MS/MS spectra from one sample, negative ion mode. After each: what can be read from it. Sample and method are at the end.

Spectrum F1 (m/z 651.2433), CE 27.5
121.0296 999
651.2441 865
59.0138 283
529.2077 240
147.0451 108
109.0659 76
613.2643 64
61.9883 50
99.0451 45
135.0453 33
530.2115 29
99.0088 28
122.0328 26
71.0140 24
Ion formula probably C35H39O12-. (p = 0.51).
Fragment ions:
  59.0138: C2H3O2-
  99.0451: C5H7O2-
  109.0659: C7H9O-
  121.0296: C7H5O2-
  147.0451: C9H7O2-
  529.2077: C28H33O10-
  651.2441: C35H39O12- precursor

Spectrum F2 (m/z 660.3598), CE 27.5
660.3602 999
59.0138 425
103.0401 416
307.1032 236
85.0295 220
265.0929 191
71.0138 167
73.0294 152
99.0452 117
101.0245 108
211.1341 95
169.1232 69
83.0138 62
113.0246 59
Ion C32H54NO13-, likely [M-H]- of C32H55NO13; structure open. (p = 0.79).
Fragment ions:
  59.0138: C2H3O2-
  71.0138: C3H3O2-
  73.0294: C3H5O2-
  83.0138: C4H3O2-
  85.0295: C4H5O2-
  99.0452: C5H7O2-
  101.0245: C4H5O3-
  103.0401: C4H7O3-
  113.0246: C5H5O3-
  169.1232: C10H17O2-
  211.1341: C12H19O3-
  265.0929: C10H17O8-
  660.3602: C32H54NO13- precursor

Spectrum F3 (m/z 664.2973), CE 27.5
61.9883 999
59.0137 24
Ion formula probably C33H46NO13-. (p = 0.78).

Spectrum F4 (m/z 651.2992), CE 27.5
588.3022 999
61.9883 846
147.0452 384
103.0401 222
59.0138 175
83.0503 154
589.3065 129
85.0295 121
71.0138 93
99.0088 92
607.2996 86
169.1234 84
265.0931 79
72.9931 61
Fragments with one fitting formula: 169.1234 C10H17O2-, 103.0401 C4H7O3-, 99.0088 C4H3O3-, 85.0295 C4H5O2-, 83.0503 C5H7O-, 72.9931 C2HO3-, 71.0138 C3H3O2-, 59.0138 C2H3O2-. Ranked ion formulas (unconfirmed): C28H47N2O15- (score 0.22, explains 95%). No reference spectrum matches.

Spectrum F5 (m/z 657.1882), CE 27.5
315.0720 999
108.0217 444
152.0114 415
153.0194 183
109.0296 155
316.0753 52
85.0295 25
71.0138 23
Ranked ion formulas (unconfirmed): C25H37O20- (score 0.89, explains 95%); C38H29N2O9- (score 0.09, explains 95%). Under C25H37O20-: main product ions: 315.0720 C13H15O9-, 153.0194 C7H5O4-, 109.0296 C6H5O2-. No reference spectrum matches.

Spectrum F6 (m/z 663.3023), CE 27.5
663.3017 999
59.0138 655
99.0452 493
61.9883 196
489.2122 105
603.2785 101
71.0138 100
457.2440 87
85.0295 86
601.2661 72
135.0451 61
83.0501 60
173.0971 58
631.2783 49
Ion formula probably C34H47O13-. (p = 0.81).
Fragment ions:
  59.0138: C2H3O2-
  71.0138: C3H3O2-
  83.0501: C5H7O-
  85.0295: C4H5O2-
  99.0452: C5H7O2-
  135.0451: C8H7O2-
  173.0971: C12H13O-
  457.2440: C23H37O9-
  601.2661: C32H41O11- loss of C2H6O2
  631.2783: C33H43O12- loss of CH4O
  663.3017: C34H47O13- precursor

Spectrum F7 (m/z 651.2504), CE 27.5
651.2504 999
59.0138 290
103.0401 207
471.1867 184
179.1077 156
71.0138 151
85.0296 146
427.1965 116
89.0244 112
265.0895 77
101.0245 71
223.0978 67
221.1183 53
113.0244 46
Ion formula probably C28H43O17-. (p = 0.65).
Fragment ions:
  59.0138: C2H3O2-
  71.0138: C3H3O2-
  85.0296: C4H5O2-
  89.0244: C3H5O3-
  101.0245: C4H5O3-
  103.0401: C4H7O3-
  113.0244: C5H5O3-
  179.1077: C11H15O2-
  221.1183: C13H17O3-
  223.0978: C12H15O4-
  651.2504: C28H43O17- precursor

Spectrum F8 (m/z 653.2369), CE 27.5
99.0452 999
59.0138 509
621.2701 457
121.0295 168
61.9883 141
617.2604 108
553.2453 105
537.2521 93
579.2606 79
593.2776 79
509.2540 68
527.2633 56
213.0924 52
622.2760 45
Ion formula probably C32H42ClO12-. (p = 0.78).
Fragment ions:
  59.0138: C2H3O2-
  99.0452: C5H7O2-
  121.0295: C7H5O2-
  213.0924: C14H13O2-
  537.2521: C31H37O8-
  553.2453: C31H37O9- loss of CH5ClO3
  617.2604: C32H41O12- loss of HCl

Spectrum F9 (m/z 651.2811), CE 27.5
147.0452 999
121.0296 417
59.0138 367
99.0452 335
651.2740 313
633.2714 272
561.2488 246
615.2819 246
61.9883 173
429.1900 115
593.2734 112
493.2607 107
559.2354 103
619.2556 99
Ion formula probably C36H43O11-. (p = 0.82).
Fragment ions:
  59.0138: C2H3O2-
  99.0452: C5H7O2-
  121.0296: C7H5O2-
  147.0452: C9H7O2-
  493.2607: C30H37O6-
  559.2354: C33H35O8- loss of C3H8O3
  619.2556: C35H39O10- loss of CH4O
  633.2714: C36H41O10- loss of H2O

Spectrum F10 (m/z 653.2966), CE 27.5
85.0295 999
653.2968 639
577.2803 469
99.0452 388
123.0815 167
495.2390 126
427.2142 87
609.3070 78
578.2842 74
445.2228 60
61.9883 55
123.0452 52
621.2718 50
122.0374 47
Ion C36H45O11-, likely [M-H]- of C36H46O11; structure open. (p = 0.87).
Fragment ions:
  85.0295: C4H5O2-
  99.0452: C5H7O2-
  123.0452: C7H7O2-
  123.0815: C8H11O-
  427.2142: C25H31O6-
  495.2390: C29H35O7-
  577.2803: C34H41O8- loss of C2H4O3
  609.3070: C35H45O9- loss of CO2
  621.2718: C35H41O10- loss of CH4O
  653.2968: C36H45O11- precursor

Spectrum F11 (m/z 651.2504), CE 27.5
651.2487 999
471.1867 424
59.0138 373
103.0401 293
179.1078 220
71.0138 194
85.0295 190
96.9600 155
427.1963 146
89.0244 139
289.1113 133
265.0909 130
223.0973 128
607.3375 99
Ion formula probably C28H43O17-. (p = 0.65).
Fragment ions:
  59.0138: C2H3O2-
  71.0138: C3H3O2-
  85.0295: C4H5O2-
  89.0244: C3H5O3-
  103.0401: C4H7O3-
  179.1078: C11H15O2-
  223.0973: C12H15O4-
  651.2487: C28H43O17- precursor

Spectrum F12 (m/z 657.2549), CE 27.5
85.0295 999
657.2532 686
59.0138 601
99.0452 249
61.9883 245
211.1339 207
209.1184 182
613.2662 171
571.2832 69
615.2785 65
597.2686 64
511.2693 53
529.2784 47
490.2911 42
Ion formula probably C34H41O13-. (p = 0.67).
Fragment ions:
  59.0138: C2H3O2-
  85.0295: C4H5O2-
  99.0452: C5H7O2-
  209.1184: C12H17O3-
  211.1339: C12H19O3-
  613.2662: C33H41O11- loss of CO2
  657.2532: C34H41O13- precursor

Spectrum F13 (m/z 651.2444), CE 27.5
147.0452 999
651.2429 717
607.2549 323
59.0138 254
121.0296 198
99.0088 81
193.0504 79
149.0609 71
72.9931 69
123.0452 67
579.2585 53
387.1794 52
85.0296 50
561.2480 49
Ion C35H39O12-, likely [M-H]- of C35H40O12; structure open. (p = 0.77).
Fragment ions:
  59.0138: C2H3O2-
  72.9931: C2HO3-
  85.0296: C4H5O2-
  99.0088: C4H3O3-
  121.0296: C7H5O2-
  123.0452: C7H7O2-
  147.0452: C9H7O2-
  149.0609: C9H9O2-
  193.0504: C10H9O4-
  607.2549: C34H39O10- loss of CO2
  651.2429: C35H39O12- precursor

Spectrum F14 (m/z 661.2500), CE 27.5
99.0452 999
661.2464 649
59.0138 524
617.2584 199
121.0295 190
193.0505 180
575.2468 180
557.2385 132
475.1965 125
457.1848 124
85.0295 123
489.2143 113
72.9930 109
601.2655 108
Fragments with one fitting formula: 99.0452 C5H7O2-, 85.0295 C4H5O2-, 72.9930 C2HO3-, 59.0138 C2H3O2-. Formula: undetermined. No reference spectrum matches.

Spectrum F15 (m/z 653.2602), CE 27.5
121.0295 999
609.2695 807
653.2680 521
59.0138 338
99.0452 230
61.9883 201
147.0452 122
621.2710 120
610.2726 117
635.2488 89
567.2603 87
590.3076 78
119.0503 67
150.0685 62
Fragments with one fitting formula: 99.0452 C5H7O2-, 59.0138 C2H3O2-. Formula: undetermined. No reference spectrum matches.

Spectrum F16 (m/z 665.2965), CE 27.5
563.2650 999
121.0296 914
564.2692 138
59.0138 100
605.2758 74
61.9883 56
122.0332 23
Ion formula probably C37H45O11-. (p = 0.73).
Fragment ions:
  59.0138: C2H3O2-
  121.0296: C7H5O2-
  563.2650: C33H39O8-
  605.2758: C35H41O9- loss of C2H4O2

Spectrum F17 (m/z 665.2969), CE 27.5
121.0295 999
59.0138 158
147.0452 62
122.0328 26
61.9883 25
Ion formula probably C37H45O11-. (p = 0.82).
Fragment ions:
  59.0138: C2H3O2-
  121.0295: C7H5O2-
  147.0452: C9H7O2-

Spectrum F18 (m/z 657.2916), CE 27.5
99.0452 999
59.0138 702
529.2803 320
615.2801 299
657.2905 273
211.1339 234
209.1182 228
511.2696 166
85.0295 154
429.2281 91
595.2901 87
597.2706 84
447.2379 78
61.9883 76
Ion C35H45O12-, likely [M-H]- of C35H46O12; structure open. (p = 0.82).
Fragment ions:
  59.0138: C2H3O2-
  85.0295: C4H5O2-
  99.0452: C5H7O2-
  209.1182: C12H17O3-
  211.1339: C12H19O3-
  429.2281: C25H33O6-
  597.2706: C33H41O10- loss of C2H4O2
  657.2905: C35H45O12- precursor

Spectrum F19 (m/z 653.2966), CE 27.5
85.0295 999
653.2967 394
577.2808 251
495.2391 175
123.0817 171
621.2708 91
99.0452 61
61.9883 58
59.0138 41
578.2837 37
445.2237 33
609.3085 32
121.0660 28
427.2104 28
Ion C36H45O11-, likely [M-H]- of C36H46O11; structure open. (p = 0.87).
Fragment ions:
  59.0138: C2H3O2-
  85.0295: C4H5O2-
  99.0452: C5H7O2-
  123.0817: C8H11O-
  495.2391: C29H35O7-
  577.2808: C34H41O8- loss of C2H4O3
  621.2708: C35H41O10- loss of CH4O
  653.2967: C36H45O11- precursor

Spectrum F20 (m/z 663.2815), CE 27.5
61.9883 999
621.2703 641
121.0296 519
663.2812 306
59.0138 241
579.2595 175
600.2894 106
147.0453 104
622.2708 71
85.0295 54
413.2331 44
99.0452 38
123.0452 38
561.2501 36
Composition C37H43O11-; not identified further. (p = 1.00).
Fragment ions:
  59.0138: C2H3O2-
  85.0295: C4H5O2-
  121.0296: C7H5O2-
  147.0453: C9H7O2-
  621.2703: C35H41O10- loss of C2H2O
  663.2812: C37H43O11- precursor

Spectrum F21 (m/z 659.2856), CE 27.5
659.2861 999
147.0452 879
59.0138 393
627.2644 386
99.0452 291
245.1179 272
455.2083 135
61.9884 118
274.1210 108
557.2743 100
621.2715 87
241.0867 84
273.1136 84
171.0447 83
Ion formula probably C38H43O10-. (p = 0.84).
Fragment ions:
  59.0138: C2H3O2-
  99.0452: C5H7O2-
  147.0452: C9H7O2-
  171.0447: C11H7O2-
  241.0867: C15H13O3-
  273.1136: C16H17O4-
  274.1210: C16H18O4-•
  455.2083: C26H31O7-
  621.2715: C35H41O10- loss of C3H2
  659.2861: C38H43O10- precursor

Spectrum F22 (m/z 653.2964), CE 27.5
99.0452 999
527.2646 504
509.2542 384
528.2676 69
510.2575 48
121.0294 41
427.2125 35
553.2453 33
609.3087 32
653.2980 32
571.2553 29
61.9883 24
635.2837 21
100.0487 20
Ion formula probably C36H45O11-. (p = 0.64).
Fragment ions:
  99.0452: C5H7O2-
  121.0294: C7H5O2-
  509.2542: C30H37O7-
  653.2980: C36H45O11- precursor

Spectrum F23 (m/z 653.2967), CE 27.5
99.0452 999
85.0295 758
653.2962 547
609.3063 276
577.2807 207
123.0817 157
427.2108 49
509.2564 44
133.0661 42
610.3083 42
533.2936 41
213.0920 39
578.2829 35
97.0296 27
Ion C36H45O11-, likely [M-H]- of C36H46O11; structure open. (p = 0.85).
Fragment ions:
  85.0295: C4H5O2-
  99.0452: C5H7O2-
  123.0817: C8H11O-
  133.0661: C9H9O-
  509.2564: C30H37O7-
  533.2936: C33H41O6-
  577.2807: C34H41O8- loss of C2H4O3
  653.2962: C36H45O11- precursor

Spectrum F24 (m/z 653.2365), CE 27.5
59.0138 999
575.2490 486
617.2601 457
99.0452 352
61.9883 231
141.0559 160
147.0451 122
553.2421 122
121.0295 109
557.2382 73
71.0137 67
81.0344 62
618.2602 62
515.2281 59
Ion formula probably C32H42ClO12-. (p = 0.79).
Fragment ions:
  59.0138: C2H3O2-
  71.0137: C3H3O2-
  81.0344: C5H5O-
  99.0452: C5H7O2-
  121.0295: C7H5O2-
  141.0559: C7H9O3-
  147.0451: C9H7O2-
  617.2601: C32H41O12- loss of HCl

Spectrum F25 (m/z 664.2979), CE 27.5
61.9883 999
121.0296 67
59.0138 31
Ion formula probably C33H46NO13-. (p = 0.83).
Fragment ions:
  121.0296: C7H5O2-

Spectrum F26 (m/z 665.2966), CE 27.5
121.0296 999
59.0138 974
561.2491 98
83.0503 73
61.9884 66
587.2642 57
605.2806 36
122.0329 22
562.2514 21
Ion formula probably C37H45O11-. (p = 0.82).
Fragment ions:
  59.0138: C2H3O2-
  83.0503: C5H7O-
  121.0296: C7H5O2-
  561.2491: C33H37O8-

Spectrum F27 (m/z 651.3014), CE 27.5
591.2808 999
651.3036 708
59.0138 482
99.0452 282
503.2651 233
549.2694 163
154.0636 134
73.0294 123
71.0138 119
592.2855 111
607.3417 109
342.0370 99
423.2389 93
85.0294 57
Ion formula probably C33H47O13-. (p = 0.83).
Fragment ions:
  59.0138: C2H3O2-
  71.0138: C3H3O2-
  73.0294: C3H5O2-
  85.0294: C4H5O2-
  99.0452: C5H7O2-
  154.0636: C8H10O3-•
  423.2389: C23H35O7-
  503.2651: C28H39O8-
  591.2808: C31H43O11- loss of C2H4O2
  651.3036: C33H47O13- precursor

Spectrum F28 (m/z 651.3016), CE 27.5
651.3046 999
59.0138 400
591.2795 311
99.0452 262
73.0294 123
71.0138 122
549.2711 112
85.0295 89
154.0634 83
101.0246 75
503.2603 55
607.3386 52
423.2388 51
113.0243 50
Ion formula probably C33H47O13-. (p = 0.83).
Fragment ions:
  59.0138: C2H3O2-
  71.0138: C3H3O2-
  73.0294: C3H5O2-
  85.0295: C4H5O2-
  99.0452: C5H7O2-
  101.0246: C4H5O3-
  113.0243: C5H5O3-
  154.0634: C8H10O3-•
  423.2388: C23H35O7-
  549.2711: C29H41O10-
  651.3046: C33H47O13- precursor

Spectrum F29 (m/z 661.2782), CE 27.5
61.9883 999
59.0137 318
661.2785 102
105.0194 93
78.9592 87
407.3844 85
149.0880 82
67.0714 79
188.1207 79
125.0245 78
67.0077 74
Fragments with one fitting formula: 125.0245 C6H5O3-, 105.0194 C3H5O4-, 59.0137 C2H3O2-. Formula: undetermined. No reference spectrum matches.

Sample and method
Species named by the depositors: Melia azedarach
Instrument: Q Exactive
Data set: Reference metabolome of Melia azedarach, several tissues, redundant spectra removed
